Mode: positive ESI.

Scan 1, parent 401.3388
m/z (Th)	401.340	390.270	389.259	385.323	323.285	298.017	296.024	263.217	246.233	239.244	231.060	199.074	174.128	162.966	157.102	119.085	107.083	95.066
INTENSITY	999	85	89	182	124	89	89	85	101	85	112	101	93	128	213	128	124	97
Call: Best ion formula, uncertain: C27H45O2+. This scan alone may not settle the call. RT 11.1 min.

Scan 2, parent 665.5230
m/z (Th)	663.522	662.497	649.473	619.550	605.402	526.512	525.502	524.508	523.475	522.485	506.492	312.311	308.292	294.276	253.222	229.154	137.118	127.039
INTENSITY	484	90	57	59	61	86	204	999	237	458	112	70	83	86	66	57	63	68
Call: Tentatively the lipid PE-Cer 33:0;O3 (C35H73N2O7P, [M+H]+). This scan alone may not settle the call. RT 11.0 min.
Fragment ions: 127.039 C6H7O3+ | 229.154 C11H21N2O3+ | 308.292 C20H38NO+ | 506.492 C33H64NO2+ (C2H10NO5P lost) | 522.485 C33H64NO3+ (C2H10NO4P lost)

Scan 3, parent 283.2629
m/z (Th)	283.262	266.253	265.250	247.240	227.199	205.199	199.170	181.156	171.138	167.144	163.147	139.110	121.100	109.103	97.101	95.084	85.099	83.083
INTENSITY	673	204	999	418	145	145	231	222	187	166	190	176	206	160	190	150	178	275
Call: Composition C18H35O2+; not identified further. This scan alone may not settle the call. RT 10.5 min.
Chance of each structure for C18H34O2 [M+H]+: 10-nonyloxecan-2-one, CCCCCCCCCC1CCCCCCCC(=O)O1: 6% | 9-decyloxonan-2-one, CCCCCCCCCCC1CCCCCCC(=O)O1: 6% | 13-hexyl-oxacyclotridecan-2-one, CCCCCCC1CCCCCCCCCCC(=O)O1: 3% | not listed: 85%
Fragment ions: 97.101 C7H13+ (C11H22O2 lost) | 121.100 C9H13+ (C9H22O2 lost) | 171.138 C10H19O2+ (C8H16 lost) | 227.199 C14H27O2+ (C4H8 lost) | 247.240 C18H31+ (2 H2O lost) | 265.250 C18H33O+ (H2O lost) | 283.262 precursor

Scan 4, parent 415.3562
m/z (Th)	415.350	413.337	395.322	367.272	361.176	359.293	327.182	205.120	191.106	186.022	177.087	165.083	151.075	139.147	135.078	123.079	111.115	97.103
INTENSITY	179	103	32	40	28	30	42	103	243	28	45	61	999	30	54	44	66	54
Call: Best ion formula, uncertain: C28H47O2+. This scan alone may not settle the call. RT 10.7 min.
Chance of each structure for C28H46O2 [M+H]+: CC(=CCCC(C)CCCC1(C)CCc2cc(O)c(C)c(C)c2O1)CCCC(C)C: 9% | CC(C)=CCCC(C)CCCC(C)CCCC1(C)CCc2cc(O)c(C)c(C)c2O1: 9% | CC(=CCCC1(C)CCc2cc(O)c(C)c(C)c2O1)CCCC(C)CCCC(C)C: 8% | CC(C)=CCCC(C)CCCC(C)CCCC1(C)CCc2c(C)c(O)cc(C)c2O1: 7% | CC(=CCCC1(C)CCc2c(C)c(O)cc(C)c2O1)CCCC(C)CCCC(C)C: 5% | not listed: 62%
Fragment ions: 123.079 C8H11O+ | 151.075 C9H11O2+ | 191.106 C12H15O2+ | 415.350 precursor

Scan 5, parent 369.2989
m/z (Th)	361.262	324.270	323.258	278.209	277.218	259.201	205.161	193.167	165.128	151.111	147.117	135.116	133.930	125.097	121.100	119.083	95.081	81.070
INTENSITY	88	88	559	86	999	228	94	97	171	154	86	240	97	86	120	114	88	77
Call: C22H41O4+; most likely C22H40O4 as [M+H]+. No structure assigned. Much of the strong signal is not assigned to this ion. RT 11.0 min.

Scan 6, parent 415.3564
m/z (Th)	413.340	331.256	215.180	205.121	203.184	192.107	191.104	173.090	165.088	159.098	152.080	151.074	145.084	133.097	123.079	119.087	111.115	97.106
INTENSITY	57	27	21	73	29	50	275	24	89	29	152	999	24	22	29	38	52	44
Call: Best ion formula, uncertain: C28H47O2+. This scan alone may not settle the call. RT 10.7 min.
Chance of each structure for C28H46O2 [M+H]+: CC(=CCCC(C)CCCC1(C)CCc2cc(O)c(C)c(C)c2O1)CCCC(C)C: 10% | CC(C)=CCCC(C)CCCC(C)CCCC1(C)CCc2cc(O)c(C)c(C)c2O1: 10% | CC(=CCCC1(C)CCc2cc(O)c(C)c(C)c2O1)CCCC(C)CCCC(C)C: 8% | CC(C)=CCCC(C)CCCC(C)CCCC1(C)CCc2c(C)c(O)cc(C)c2O1: 6% | CC(=CCCC1(C)CCc2c(C)c(O)cc(C)c2O1)CCCC(C)CCCC(C)C: 5% | not listed: 61%
Fragment ions: 151.074 C9H11O2+ | 205.121 C13H17O2+

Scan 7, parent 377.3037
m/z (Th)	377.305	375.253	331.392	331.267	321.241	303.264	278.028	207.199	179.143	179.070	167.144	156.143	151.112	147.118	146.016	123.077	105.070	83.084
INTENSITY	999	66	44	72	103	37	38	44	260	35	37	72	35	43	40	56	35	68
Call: Best ion formula, uncertain: C24H41O3+. RT 10.4 min.

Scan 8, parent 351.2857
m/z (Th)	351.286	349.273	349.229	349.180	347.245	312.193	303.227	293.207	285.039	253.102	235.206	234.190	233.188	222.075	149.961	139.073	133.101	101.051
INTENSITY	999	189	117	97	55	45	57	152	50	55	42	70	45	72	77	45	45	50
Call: Composition C20H40NaO3+; not identified further. This ion alone may not settle the call. RT 10.4 min.

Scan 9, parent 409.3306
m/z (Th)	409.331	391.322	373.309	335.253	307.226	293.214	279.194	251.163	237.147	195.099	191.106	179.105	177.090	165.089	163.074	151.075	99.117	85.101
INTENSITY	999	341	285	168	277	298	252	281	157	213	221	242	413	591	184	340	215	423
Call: Best ion formula, uncertain: C25H45O4+. This scan alone may not settle the call. RT 10.8 min.
Fragment ions: 85.101 C6H13+ | 99.117 C7H15+ | 151.075 C9H11O2+ | 163.074 C10H11O2+ | 177.090 C11H13O2+ | 179.105 C11H15O2+ | 191.106 C12H15O2+ | 237.147 C14H21O3+ (C11H24O lost) | 251.163 C15H23O3+ (C10H22O lost) | 279.194 C17H27O3+ (C8H18O lost) | 307.226 C19H31O3+ (C6H14O lost) | 373.309 C25H41O2+ (2 H2O lost) | 409.331 precursor

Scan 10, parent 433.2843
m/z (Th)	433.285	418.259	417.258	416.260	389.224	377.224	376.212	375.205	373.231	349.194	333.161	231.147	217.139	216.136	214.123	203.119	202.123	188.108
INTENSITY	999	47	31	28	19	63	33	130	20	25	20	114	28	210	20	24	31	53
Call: Best ion formula, uncertain: C28H37N2O2+. This scan alone may not settle the call. RT 11.0 min.

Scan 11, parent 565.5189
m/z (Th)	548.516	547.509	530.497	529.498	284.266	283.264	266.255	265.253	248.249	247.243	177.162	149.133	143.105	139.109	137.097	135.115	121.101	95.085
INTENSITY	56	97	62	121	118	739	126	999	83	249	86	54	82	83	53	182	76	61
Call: Composition C36H69O4+; not identified further. This scan alone may not settle the call. RT 10.5 min.

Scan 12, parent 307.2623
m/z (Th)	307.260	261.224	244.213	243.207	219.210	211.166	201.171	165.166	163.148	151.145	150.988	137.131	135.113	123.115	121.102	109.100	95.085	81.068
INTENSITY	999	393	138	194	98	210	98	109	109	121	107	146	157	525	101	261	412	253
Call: Composition C20H35O2+; not identified further. RT 11.1 min.

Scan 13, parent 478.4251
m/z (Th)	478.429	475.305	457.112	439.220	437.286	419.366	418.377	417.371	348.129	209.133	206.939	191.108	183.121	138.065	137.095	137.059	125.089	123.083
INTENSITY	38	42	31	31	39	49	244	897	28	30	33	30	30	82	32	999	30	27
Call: Formula candidates: C30H56NO3+ (47% of fragment height). The first would be C30H55NO3 as [M+H]+. Under C30H56NO3+: peaks explained: 417.371 C28H49O2+, 137.059 C8H9O2+. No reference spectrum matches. RT 10.5 min.

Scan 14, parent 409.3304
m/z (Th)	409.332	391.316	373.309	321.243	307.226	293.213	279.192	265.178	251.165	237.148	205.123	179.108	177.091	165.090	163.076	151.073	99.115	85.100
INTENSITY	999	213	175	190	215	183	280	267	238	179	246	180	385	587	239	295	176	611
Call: Best ion formula, uncertain: C25H45O4+. This scan alone may not settle the call. RT 10.8 min.
Fragment ions: 85.100 C6H13+ | 99.115 C7H15+ | 165.090 C10H13O2+ | 177.091 C11H13O2+ | 237.148 C14H21O3+ (C11H24O lost) | 265.178 C16H25O3+ (C9H20O lost) | 307.226 C19H31O3+ (C6H14O lost) | 373.309 C25H41O2+ (2 H2O lost) | 409.332 precursor

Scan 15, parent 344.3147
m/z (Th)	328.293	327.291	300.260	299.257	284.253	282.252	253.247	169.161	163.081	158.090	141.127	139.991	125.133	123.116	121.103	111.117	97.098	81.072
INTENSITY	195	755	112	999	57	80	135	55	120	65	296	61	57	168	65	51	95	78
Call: Composition C20H42NO3+; not identified further. This scan alone may not settle the call. RT 10.6 min.
Fragment ions: 111.117 C8H15+ | 123.116 C9H15+ | 141.127 C9H17O+ | 299.257 C18H35O3+ (C2H7N lost)

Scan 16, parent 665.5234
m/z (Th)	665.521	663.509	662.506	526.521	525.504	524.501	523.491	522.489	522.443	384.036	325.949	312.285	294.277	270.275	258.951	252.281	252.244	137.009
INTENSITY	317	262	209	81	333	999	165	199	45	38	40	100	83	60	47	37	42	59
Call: Tentatively the lipid PE-Cer 33:0;O3 (C35H73N2O7P, [M+H]+). RT 11.0 min.
Fragment ions: 294.277 C19H36NO+ | 524.501 C33H66NO3+ (C2H8NO4P lost) | 665.521 precursor

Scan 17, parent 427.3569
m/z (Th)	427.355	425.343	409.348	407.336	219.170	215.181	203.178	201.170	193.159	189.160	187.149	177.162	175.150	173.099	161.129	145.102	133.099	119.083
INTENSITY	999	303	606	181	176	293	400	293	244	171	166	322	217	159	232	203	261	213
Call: Best ion formula, uncertain: C29H47O2+. RT 10.4 min.

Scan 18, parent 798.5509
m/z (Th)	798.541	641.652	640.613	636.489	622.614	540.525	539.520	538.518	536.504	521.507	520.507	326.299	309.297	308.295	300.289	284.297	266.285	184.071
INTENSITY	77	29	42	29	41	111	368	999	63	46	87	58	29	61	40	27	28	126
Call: Likely the lipid PI-Cer 34:0;O3 (C40H80NO12P, [M+H]+). RT 10.7 min.
Fragment ions: 300.289 C18H38NO2+ | 520.507 C34H66NO2+ | 521.507 C38H65+ | 536.504 C34H66NO3+ | 538.518 C34H68NO3+ | 798.541 precursor

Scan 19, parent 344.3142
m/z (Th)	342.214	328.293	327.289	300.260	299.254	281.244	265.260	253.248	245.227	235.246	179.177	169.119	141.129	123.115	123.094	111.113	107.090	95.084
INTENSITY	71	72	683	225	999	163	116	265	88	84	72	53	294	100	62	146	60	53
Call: Composition C20H42NO3+; not identified further. This scan alone may not settle the call. Much of the strong signal is not assigned to this ion. RT 10.6 min.

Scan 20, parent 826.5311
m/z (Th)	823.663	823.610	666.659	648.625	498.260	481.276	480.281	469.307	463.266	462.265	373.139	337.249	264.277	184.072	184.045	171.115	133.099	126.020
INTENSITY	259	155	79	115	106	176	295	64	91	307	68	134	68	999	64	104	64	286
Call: Best ion formula, uncertain: C46H78NNaO8P+. Likely class: Glycerophospholipids. This ion alone may not settle the call. RT 11.0 min.
Fragment ions: 480.281 C24H44NNaO5P+ | 498.260 C25H41NO7P+

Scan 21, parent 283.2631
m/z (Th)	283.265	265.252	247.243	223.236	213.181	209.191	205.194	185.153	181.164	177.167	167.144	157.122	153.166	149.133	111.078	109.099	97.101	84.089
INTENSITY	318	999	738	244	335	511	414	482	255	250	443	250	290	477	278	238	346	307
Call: Composition C18H35O2+; not identified further. RT 10.5 min.

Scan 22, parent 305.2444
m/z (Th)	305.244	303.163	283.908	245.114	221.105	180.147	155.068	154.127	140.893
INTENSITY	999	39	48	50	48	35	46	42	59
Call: Composition C18H34NaO2+; not identified further. This ion alone may not settle the call. RT 10.5 min.

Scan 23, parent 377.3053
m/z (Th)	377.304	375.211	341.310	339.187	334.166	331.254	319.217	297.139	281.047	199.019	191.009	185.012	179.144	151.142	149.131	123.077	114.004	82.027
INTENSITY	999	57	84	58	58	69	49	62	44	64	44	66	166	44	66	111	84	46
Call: Best ion formula, uncertain: C24H41O3+. This scan alone may not settle the call. RT 10.5 min.

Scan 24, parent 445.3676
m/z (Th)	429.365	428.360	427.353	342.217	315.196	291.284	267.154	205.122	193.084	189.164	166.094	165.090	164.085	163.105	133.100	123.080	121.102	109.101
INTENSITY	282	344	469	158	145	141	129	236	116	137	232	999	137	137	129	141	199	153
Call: Best ion formula, uncertain: C29H49O3+. RT 11.1 min.

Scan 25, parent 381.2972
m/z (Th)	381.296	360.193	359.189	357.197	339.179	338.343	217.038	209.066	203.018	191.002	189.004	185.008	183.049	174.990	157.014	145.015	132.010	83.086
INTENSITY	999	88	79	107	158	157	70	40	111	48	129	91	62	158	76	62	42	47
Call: Composition C21H42NaO4+; not identified further. This ion alone may not settle the call. RT 10.5 min.

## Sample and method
Instrument: maXis
Preparation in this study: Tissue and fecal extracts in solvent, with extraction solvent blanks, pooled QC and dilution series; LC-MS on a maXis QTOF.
Run type: pooled QC
Data set: CalTech murine model autism study
